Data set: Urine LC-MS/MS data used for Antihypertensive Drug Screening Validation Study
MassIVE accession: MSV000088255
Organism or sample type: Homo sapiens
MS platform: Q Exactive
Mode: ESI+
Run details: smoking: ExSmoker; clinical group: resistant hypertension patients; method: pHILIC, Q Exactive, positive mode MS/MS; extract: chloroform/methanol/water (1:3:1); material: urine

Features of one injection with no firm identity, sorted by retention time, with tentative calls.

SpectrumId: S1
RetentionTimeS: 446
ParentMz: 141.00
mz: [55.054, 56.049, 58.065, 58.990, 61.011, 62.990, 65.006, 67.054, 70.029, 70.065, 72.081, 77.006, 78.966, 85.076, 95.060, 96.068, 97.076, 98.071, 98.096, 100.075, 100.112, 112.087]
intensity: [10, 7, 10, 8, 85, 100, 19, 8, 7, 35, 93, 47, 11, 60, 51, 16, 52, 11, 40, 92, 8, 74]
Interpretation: No confident match or formula.

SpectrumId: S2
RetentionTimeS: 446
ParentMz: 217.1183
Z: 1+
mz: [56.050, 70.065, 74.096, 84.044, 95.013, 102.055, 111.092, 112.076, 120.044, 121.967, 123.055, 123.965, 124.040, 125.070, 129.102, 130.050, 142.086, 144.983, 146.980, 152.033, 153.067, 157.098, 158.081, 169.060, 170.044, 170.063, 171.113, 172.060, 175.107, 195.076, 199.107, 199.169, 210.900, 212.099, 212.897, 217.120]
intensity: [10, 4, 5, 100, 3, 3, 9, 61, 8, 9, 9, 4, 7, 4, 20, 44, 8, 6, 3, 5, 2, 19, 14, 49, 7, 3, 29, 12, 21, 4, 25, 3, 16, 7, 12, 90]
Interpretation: By mass alone: 171.113 C8H15N2O2+, 158.081 C7H12NO3+, 142.086 C7H12NO2+, 130.050 C5H8NO3+, 112.076 C6H10NO+, 111.092 C6H11N2+, 84.044 C4H6NO+, 56.050 C3H6N+.

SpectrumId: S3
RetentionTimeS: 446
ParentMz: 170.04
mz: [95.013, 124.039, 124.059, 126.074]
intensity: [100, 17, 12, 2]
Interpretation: By mass alone: 95.013 C5H3O2+.

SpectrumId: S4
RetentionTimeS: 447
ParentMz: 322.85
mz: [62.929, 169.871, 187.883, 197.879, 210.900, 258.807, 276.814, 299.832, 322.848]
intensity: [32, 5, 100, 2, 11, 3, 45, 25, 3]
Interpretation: Reads as inorganic or metal-containing ion.

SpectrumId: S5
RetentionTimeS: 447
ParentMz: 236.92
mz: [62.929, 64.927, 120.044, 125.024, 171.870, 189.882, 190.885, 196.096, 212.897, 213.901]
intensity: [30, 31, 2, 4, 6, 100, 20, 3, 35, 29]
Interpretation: Reads as inorganic or metal-containing ion.

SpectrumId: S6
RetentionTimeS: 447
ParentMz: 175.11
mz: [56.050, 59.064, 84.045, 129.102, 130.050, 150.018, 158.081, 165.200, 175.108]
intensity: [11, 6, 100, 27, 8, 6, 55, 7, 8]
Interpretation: Unassigned.

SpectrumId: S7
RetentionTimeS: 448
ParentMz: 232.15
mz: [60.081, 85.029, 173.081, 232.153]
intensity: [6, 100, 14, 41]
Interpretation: By mass alone: 60.081 C3H10N+.

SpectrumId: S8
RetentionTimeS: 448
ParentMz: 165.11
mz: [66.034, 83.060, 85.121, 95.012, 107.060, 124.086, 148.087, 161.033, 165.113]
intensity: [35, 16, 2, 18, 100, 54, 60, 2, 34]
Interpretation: By mass alone: 83.060 C4H7N2+.

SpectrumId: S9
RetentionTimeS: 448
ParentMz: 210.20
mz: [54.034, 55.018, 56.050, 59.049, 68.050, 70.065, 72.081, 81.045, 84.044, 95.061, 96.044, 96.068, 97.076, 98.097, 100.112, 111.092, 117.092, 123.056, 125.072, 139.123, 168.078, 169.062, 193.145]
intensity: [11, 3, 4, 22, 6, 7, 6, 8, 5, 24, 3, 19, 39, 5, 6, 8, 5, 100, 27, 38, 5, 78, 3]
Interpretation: Unassigned.

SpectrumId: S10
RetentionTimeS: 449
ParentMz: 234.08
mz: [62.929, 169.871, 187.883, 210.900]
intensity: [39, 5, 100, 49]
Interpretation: Reads as inorganic or metal-containing ion.

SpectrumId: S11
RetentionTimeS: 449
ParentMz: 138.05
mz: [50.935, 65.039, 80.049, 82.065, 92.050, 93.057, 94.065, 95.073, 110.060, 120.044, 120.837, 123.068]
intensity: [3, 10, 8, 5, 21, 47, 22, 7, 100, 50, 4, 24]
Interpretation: By mass alone: 65.039 C5H5+.

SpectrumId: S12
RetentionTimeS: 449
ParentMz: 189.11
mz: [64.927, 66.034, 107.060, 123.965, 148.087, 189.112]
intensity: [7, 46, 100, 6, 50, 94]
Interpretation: By mass alone: 107.060 C6H7N2+, 66.034 C4H4N+.

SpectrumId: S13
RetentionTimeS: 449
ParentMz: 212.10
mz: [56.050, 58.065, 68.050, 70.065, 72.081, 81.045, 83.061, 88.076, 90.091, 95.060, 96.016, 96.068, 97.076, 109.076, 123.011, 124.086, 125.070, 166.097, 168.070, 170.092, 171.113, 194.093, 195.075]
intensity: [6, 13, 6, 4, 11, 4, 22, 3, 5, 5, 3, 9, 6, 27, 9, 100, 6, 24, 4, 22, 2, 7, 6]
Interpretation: By mass alone: 170.092 C7H12N3O2+, 97.076 C5H9N2+, 90.091 C4H12NO+, 83.061 C4H7N2+, 72.081 C4H10N+, 68.050 C4H6N+, 58.065 C3H8N+, 56.050 C3H6N+.

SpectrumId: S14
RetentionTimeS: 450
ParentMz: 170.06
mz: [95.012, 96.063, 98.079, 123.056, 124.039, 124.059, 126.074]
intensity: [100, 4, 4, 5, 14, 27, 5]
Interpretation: No annotation.

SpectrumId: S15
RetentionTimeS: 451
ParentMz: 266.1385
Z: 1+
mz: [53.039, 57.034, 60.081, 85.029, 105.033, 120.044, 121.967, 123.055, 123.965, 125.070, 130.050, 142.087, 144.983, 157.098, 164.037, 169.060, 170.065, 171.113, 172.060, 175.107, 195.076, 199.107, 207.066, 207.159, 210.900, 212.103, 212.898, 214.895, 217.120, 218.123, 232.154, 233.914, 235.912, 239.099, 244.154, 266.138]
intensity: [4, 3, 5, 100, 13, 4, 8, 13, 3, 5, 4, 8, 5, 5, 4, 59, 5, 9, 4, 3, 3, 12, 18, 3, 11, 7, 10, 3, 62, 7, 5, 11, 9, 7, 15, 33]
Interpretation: By mass alone: 171.113 C8H15N2O2+, 142.087 C7H12NO2+, 85.029 C4H5O2+, 60.081 C3H10N+.

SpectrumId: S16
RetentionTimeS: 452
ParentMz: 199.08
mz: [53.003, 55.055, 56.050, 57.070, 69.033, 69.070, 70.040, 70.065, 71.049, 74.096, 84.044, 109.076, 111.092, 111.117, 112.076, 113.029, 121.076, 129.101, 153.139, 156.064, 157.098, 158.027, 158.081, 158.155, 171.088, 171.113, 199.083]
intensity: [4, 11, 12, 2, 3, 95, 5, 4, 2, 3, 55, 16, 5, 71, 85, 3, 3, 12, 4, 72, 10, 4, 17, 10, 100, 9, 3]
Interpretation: By mass alone: 111.117 C8H15+, 69.070 C5H9+, 55.055 C4H7+.
